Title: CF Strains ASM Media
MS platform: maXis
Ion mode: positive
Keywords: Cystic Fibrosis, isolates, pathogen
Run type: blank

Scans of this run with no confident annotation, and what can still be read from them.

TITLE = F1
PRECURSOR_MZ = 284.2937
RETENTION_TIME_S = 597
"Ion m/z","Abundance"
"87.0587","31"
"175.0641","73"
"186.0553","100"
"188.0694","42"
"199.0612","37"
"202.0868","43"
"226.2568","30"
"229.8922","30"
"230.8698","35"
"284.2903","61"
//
No annotation.

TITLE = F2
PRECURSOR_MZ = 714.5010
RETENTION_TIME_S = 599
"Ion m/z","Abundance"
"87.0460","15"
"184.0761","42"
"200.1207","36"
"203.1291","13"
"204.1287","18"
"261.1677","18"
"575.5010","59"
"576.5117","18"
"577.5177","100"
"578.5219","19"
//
A weak lead: PE 32:0, C37H74NO8P, [M+Na]+. Another ion of the same compound would help confirm this.
Assigned peaks: 184.0761 = C12H10NO+ | 203.1291 = C10H19O4+ | 261.1677 = C13H25O5+ | 575.5010 = C35H68NaO4+ | 576.5117 = C33H71NO4P+ | 577.5177 = C35H70NaO4+

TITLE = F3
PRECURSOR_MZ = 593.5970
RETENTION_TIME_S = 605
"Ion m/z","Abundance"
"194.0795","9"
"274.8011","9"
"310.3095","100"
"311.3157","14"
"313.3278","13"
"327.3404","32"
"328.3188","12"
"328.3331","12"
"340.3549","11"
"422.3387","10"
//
Likely formula C38H76N2O2 ([M+H]+, ion C38H77N2O2+). Likely class: Fatty Acyls.
Assigned peaks: 310.3095 = C20H40NO+ | 328.3188 = C20H42NO2+ | 340.3549 = C22H46NO+
Chance of each structure for C38H76N2O2 [M+H]+: CCCCCCCCCCCCCCCCCC(=O)NCCNC(=O)CCCCCCCCCCCCCCCCC: 0.45 | CC(C)CCCCCCCCCCCCCCC(=O)NCCNC(=O)CCCCCCCCCCCCCCC(C)C: 0.06 | other: 0.49

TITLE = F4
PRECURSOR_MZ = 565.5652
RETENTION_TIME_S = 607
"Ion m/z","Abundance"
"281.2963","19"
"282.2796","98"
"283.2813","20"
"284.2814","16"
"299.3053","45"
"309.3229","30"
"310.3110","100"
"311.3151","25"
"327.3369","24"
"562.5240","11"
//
[M+H]+ of C36H72N2O2; probably N-[2-(hexadecanoylamino)ethyl]octadecanamide, CCCCCCCCCCCCCCCCCC(=O)NCCNC(=O)CCCCCCCCCCCCCCC or a near isomer. Likely class: Fatty Acyls. This scan alone may not settle the call.
Assigned peaks: 281.2963 = C18H37N2+ | 282.2796 = C18H36NO+ | 299.3053 = C18H39N2O+ | 310.3110 = C20H40NO+ | 327.3369 = C20H43N2O+
Chance of each structure for C36H72N2O2 [M+H]+: N-[2-(hexadecanoylamino)ethyl]octadecanamide, CCCCCCCCCCCCCCCCCC(=O)NCCNC(=O)CCCCCCCCCCCCCCC: 0.73 | other: 0.27

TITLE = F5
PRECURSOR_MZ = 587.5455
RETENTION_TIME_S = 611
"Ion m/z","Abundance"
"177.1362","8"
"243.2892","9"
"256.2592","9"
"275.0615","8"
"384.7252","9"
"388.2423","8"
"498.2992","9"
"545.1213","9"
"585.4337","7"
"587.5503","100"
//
Best ion formula, uncertain: C36H72N2NaO2+. Another ion of the same compound would help confirm this.

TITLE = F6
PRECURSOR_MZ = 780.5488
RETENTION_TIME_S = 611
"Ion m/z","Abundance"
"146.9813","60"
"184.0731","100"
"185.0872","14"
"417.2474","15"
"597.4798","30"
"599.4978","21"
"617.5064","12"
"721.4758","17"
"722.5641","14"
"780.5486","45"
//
Best ion formula, uncertain: C42H80NNaO8P+. Likely class: Glycerophospholipids. This scan alone may not settle the call.
Assigned peaks: 146.9813 = C2H5NaO4P+ | 721.4758 = C39H71NaO8P+ (loss of C3H9N) | 780.5486 = C42H80NNaO8P+ (precursor)

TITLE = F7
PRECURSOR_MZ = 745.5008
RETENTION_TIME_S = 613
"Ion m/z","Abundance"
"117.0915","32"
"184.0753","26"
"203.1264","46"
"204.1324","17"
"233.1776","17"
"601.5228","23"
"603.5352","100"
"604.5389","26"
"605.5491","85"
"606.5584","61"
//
Best ion formula, uncertain: C38H75NaO10P+. This spectrum alone may not be enough to confirm it.
Assigned peaks: 117.0915 = C6H13O2+ | 203.1264 = C10H19O4+ | 603.5352 = C37H72NaO4+ | 605.5491 = C37H74NaO4+

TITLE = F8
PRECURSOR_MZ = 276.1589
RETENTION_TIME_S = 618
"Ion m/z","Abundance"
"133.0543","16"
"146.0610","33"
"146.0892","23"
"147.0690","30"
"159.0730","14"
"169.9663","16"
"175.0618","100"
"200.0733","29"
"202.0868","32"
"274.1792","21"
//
Likely formula C16H21NO3 ([M+H]+, ion C16H22NO3+).
